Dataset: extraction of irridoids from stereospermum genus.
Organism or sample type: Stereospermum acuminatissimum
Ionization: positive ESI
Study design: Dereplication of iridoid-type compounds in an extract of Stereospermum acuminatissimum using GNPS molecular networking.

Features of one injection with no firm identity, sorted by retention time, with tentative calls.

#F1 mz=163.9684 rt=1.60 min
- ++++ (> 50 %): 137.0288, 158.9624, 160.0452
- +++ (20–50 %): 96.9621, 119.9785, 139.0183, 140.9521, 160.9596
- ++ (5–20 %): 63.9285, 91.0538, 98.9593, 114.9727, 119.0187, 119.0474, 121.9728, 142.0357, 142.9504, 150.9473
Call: Mass differences fit CO2 to 119.9785.

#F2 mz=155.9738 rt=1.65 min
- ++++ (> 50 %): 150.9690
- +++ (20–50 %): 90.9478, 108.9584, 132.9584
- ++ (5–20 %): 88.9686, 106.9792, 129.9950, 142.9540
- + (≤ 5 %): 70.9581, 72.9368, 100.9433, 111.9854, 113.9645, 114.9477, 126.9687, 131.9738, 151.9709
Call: Reads as inorganic or metal-containing ion.

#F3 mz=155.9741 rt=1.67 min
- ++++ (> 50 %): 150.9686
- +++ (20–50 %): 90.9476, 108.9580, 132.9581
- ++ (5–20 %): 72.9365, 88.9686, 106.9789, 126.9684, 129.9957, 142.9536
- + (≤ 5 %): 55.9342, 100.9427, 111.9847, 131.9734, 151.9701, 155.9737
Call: Reads as inorganic or metal-containing ion.

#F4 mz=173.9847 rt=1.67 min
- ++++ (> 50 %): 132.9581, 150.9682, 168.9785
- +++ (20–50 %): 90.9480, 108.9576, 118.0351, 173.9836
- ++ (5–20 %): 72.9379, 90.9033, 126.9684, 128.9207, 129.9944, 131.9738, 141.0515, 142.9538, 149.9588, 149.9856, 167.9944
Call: Reads as inorganic or metal-containing ion.

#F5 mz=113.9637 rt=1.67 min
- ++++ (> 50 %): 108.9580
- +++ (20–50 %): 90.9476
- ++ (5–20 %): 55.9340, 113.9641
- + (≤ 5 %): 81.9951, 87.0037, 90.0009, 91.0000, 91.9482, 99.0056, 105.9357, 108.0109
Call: Reads as inorganic or metal-containing ion.

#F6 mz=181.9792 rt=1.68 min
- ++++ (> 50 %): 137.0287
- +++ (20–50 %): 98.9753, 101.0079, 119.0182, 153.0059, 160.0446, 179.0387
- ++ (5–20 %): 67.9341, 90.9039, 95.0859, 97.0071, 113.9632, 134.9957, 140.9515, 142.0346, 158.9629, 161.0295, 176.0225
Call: No confident match or formula.

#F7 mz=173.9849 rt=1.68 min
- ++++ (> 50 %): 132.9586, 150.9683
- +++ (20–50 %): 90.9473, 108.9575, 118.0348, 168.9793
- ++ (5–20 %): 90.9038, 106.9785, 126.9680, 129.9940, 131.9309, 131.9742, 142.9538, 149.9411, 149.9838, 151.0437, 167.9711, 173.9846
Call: Reads as inorganic or metal-containing ion.

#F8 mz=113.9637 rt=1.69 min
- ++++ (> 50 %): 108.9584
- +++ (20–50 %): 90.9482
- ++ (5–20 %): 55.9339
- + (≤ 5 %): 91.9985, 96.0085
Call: Reads as inorganic or metal-containing ion.

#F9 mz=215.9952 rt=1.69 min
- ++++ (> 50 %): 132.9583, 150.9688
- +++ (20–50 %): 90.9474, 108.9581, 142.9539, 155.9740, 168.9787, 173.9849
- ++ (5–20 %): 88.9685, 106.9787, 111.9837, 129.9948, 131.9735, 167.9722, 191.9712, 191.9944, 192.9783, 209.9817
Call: Reads as inorganic or metal-containing ion.

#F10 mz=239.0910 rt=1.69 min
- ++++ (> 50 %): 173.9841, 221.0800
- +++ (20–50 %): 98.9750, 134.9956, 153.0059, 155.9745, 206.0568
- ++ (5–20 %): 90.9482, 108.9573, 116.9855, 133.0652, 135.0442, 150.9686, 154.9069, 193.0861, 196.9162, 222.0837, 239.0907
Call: C12H15O5+; most likely C12H14O5 as [M+H]+. No structure assigned. Some main peaks are unassigned, so the spectrum may be mixed.

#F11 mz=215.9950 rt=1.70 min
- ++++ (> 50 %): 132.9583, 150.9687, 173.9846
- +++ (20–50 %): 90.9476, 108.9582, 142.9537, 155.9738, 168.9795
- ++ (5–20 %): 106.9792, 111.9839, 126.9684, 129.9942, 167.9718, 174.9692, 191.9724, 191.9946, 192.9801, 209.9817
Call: Reads as inorganic or metal-containing ion.

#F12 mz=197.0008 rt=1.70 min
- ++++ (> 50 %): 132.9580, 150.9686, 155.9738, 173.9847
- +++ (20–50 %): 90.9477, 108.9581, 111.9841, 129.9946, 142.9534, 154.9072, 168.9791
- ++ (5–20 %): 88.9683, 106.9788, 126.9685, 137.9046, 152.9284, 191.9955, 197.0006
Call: Reads as inorganic or metal-containing ion.

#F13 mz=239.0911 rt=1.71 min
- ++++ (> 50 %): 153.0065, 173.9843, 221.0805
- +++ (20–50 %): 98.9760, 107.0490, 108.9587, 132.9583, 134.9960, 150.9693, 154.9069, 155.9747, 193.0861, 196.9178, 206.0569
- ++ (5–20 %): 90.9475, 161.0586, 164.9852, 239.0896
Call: Mass differences fit H2O to 221.0805, CH2O2 to 193.0861, C5H8O4 to 107.0490. Low-mass fragments fit 107.0490 C7H7O+.

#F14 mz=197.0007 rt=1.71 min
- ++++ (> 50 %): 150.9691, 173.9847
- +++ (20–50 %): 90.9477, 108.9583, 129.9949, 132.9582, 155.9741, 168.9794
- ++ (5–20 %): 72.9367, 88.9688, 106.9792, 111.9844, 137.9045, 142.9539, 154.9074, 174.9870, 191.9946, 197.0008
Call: Reads as inorganic or metal-containing ion.

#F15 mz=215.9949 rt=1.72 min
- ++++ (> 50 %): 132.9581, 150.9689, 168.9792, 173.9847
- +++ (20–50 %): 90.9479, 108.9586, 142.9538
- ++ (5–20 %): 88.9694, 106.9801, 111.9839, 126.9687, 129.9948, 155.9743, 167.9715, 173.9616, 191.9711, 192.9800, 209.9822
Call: Reads as inorganic or metal-containing ion.

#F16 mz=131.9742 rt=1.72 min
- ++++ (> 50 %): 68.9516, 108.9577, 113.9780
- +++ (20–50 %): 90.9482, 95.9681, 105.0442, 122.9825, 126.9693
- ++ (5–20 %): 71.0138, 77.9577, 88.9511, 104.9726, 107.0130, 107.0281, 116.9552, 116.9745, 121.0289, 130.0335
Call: Reads as inorganic or metal-containing ion.

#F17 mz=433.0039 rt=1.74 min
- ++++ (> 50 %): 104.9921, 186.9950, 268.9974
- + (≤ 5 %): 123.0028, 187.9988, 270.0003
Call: Likely salt cluster ion: C10H15O10Na6+.

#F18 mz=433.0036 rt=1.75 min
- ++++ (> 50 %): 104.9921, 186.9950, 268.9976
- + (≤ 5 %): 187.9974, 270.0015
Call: Likely salt cluster ion: C10H15O10Na6+.

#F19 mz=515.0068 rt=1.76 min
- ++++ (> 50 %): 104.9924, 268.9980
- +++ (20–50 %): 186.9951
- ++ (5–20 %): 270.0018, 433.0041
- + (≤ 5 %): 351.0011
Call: Likely salt cluster ion: C12H18O12Na7+.

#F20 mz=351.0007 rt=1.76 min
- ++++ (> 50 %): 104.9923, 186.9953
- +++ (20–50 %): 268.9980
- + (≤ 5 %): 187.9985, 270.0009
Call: Likely salt cluster ion: C8H12O8Na5+.

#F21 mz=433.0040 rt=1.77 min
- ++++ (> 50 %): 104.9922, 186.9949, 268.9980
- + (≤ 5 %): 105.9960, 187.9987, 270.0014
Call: Likely salt cluster ion: C10H15O10Na6+.

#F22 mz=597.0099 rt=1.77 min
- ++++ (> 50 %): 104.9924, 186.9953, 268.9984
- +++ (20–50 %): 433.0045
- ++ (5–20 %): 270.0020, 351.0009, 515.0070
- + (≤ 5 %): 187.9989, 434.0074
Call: Likely salt cluster ion: C14H21O14Na8+.

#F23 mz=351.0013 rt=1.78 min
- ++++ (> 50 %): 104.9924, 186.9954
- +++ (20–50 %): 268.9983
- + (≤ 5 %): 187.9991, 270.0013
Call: Likely salt cluster ion: C8H12O8Na5+.

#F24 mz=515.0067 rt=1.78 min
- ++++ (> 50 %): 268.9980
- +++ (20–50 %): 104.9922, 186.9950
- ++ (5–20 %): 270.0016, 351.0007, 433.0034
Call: Likely salt cluster ion: C12H18O12Na7+.

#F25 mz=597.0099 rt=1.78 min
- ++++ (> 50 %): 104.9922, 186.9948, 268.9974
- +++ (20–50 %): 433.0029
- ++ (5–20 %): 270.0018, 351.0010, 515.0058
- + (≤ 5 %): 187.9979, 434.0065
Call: Likely salt cluster ion: C14H21O14Na8+.
